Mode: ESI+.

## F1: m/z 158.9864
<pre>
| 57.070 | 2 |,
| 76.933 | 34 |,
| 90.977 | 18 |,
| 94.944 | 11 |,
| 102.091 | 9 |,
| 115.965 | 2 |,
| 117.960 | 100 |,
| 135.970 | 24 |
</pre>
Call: Likely inorganic or metal-containing ion. (p = 0.80). Elutes at 552 s.

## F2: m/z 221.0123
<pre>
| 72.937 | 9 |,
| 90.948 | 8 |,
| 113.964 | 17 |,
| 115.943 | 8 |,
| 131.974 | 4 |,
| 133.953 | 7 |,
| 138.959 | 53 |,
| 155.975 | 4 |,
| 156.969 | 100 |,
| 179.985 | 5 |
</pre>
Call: Likely inorganic or metal-containing ion. (p = 0.80). Elutes at 538 s.

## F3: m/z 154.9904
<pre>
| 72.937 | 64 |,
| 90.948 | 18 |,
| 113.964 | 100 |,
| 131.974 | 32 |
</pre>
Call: Likely inorganic or metal-containing ion. (p = 0.80). Elutes at 558 s.

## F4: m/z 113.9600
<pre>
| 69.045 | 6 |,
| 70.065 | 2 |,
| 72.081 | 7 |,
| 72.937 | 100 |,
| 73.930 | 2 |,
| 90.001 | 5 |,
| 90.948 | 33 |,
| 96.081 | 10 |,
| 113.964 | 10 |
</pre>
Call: Likely inorganic or metal-containing ion. (p = 0.80). Elutes at 549 s.

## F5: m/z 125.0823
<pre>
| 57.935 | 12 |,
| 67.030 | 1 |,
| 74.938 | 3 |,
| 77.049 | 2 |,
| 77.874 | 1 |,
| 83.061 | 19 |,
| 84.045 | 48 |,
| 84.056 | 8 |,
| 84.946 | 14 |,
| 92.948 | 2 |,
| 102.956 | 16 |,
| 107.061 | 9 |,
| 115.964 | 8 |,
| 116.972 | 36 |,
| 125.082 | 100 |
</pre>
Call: No formula scored well. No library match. Elutes at 555 s.

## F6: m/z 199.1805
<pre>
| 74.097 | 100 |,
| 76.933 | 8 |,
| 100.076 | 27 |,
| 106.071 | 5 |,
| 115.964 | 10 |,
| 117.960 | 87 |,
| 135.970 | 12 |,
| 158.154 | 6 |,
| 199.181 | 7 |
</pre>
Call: C11H23N2O+; most likely C11H22N2O as [M+H]+. No structure assigned. (p = 0.77). Elutes at 561 s.
Assigned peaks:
74.097 = C4H12N+ loss of C7H11NO
100.076 = C5H10NO+ loss of C6H13N
158.154 = C9H20NO+ loss of C2H3N
199.181 = precursor
Candidates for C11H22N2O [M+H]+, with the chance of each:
0.49 3-cyclohexyl-1,1-diethylurea, CCN(CC)C(=O)NC1CCCCC1
0.51 something else

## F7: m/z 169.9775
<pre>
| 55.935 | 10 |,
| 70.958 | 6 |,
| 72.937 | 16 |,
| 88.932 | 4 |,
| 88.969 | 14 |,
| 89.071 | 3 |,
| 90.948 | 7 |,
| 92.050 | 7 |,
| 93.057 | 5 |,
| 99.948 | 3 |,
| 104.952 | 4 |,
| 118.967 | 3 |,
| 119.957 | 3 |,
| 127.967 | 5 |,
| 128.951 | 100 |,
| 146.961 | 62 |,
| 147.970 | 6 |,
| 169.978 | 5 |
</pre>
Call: Likely inorganic or metal-containing ion. (p = 0.80). Elutes at 549 s.

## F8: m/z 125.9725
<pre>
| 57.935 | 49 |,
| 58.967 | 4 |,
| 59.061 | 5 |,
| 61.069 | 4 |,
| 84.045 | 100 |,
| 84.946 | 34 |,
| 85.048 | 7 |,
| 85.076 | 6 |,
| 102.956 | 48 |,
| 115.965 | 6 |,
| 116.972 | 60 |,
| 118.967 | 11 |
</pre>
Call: Likely inorganic or metal-containing ion. (p = 0.80). Elutes at 554 s.

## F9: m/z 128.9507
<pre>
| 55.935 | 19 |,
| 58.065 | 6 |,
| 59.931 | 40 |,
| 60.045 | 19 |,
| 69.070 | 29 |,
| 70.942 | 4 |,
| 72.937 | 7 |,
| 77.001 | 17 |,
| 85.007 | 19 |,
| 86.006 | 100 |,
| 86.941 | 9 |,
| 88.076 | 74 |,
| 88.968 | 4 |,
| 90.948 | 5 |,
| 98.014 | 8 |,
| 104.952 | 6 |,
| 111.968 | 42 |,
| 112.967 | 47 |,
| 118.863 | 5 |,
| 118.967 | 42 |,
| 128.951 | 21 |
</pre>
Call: Likely inorganic or metal-containing ion. This scan alone may not settle the call. (p = 0.78). Elutes at 539 s.

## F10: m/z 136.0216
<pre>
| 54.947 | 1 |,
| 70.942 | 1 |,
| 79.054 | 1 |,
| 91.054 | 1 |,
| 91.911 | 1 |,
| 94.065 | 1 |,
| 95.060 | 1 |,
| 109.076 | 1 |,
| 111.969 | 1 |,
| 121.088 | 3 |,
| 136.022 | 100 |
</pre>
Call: Composition C7H6NS+; not identified further. This scan alone may not settle the call. Elutes at 540 s.

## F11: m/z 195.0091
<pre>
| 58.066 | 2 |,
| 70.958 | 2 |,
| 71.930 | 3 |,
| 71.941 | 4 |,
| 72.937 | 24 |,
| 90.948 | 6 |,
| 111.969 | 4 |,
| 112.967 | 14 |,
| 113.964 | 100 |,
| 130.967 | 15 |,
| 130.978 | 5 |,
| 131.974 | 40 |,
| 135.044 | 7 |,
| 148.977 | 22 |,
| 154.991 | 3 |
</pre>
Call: Likely inorganic or metal-containing ion. (p = 0.80). Elutes at 551 s.

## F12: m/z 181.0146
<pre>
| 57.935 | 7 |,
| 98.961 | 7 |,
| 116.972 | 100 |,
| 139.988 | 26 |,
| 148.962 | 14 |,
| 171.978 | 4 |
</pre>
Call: Likely inorganic or metal-containing ion. (p = 0.80). Elutes at 546 s.

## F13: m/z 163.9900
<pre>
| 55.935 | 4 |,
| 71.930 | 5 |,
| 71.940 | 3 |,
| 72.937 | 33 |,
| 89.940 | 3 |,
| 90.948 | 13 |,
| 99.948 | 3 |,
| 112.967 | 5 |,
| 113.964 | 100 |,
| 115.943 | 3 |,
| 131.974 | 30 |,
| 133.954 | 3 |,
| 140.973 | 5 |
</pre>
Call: Likely inorganic or metal-containing ion. (p = 0.80). Elutes at 539 s.

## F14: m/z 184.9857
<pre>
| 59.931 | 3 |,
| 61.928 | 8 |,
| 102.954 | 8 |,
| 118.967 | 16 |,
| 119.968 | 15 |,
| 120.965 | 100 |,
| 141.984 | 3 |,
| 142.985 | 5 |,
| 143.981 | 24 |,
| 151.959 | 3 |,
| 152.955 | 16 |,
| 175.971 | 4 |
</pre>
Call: Likely inorganic or metal-containing ion. (p = 0.80). Elutes at 546 s.

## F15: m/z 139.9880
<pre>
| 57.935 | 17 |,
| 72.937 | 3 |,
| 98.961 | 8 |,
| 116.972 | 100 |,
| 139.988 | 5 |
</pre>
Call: Likely inorganic or metal-containing ion. (p = 0.80). Elutes at 556 s.

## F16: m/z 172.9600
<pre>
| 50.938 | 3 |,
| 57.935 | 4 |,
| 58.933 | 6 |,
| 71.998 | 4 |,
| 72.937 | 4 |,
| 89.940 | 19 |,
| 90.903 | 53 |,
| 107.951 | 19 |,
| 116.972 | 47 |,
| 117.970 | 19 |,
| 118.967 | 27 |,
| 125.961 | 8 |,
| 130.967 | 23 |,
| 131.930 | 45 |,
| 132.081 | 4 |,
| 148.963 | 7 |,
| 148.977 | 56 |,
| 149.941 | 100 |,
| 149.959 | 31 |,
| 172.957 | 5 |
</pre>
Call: Likely inorganic or metal-containing ion. (p = 0.80). Elutes at 535 s.

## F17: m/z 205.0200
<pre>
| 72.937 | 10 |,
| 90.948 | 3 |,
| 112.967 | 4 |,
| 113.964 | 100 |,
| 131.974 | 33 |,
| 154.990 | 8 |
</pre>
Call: Likely inorganic or metal-containing ion. (p = 0.80). Elutes at 552 s.

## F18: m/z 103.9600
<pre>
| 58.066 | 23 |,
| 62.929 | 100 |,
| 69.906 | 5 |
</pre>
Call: Likely inorganic or metal-containing ion. This scan alone may not settle the call. (p = 0.78). Elutes at 558 s.

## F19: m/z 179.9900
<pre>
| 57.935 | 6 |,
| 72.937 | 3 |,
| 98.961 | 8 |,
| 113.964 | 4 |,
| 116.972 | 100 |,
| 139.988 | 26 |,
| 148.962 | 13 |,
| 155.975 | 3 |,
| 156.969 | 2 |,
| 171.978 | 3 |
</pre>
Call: Likely inorganic or metal-containing ion. (p = 0.80). Elutes at 535 s.

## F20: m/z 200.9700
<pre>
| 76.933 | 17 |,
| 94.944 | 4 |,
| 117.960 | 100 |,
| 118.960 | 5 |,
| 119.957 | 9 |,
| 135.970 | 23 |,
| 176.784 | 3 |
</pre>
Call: Likely inorganic or metal-containing ion. (p = 0.80). Elutes at 544 s.

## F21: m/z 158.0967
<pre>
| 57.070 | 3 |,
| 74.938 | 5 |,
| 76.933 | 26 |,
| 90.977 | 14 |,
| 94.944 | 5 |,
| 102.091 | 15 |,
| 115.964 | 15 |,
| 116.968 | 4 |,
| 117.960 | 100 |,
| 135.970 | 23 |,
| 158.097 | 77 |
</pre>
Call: Likely inorganic or metal-containing ion. (p = 0.80). Elutes at 554 s.

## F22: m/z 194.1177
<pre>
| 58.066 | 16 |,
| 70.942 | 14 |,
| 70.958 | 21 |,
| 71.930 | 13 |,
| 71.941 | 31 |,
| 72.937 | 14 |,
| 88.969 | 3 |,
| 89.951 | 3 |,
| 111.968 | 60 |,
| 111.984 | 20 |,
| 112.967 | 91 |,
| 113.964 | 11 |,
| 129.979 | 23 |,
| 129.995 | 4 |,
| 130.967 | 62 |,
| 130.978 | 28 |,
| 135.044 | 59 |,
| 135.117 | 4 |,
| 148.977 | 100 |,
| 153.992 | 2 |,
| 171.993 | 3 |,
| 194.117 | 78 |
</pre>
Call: Best ion formula, uncertain: C11H16NO2+. Some main peaks are unassigned, so the spectrum may be mixed. Elutes at 547 s.

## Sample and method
MS platform: Q Exactive
Method: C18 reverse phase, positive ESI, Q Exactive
Run type: blank
Dataset: ABX 3D Mouse Plates 17-21
